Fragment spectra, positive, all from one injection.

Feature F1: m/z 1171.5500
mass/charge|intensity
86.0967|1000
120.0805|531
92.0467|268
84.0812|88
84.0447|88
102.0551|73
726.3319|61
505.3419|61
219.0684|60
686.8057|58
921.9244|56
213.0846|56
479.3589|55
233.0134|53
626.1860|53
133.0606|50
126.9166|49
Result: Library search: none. No formula scored well. By mass alone: 120.0805 C8H10N+, 102.0551 C4H8NO2+, 86.0967 C5H12N+, 84.0812 C5H10N+, 84.0447 C4H6NO+. RT = 698 s

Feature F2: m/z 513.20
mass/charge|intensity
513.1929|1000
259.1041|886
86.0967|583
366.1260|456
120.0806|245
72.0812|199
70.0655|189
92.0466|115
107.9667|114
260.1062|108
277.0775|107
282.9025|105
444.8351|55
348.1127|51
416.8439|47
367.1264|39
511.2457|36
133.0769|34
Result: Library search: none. No formula scored well. By mass alone: 120.0806 C8H10N+, 86.0967 C5H12N+, 72.0812 C4H10N+, 70.0655 C4H8N+. RT = 699 s

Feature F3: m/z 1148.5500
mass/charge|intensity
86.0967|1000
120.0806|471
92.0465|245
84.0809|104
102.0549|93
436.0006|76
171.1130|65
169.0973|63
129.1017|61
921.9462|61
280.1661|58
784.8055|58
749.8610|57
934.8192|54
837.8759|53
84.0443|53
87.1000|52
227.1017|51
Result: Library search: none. No formula scored well. By mass alone: 120.0806 C8H10N+, 102.0549 C4H8NO2+, 86.0967 C5H12N+, 84.0809 C5H10N+, 84.0443 C4H6NO+. RT = 700 s

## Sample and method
Sample origin: Nostoc punctiforme
Acquired on: Q Exactive
Preparation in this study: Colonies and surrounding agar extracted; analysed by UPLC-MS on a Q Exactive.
This injection: strain: ATCC 29133 (PCC 73102); extract: agar surrounding colonies; genotype: wild type
Data set: Nostoc punctiforme ATCC 29133
Repository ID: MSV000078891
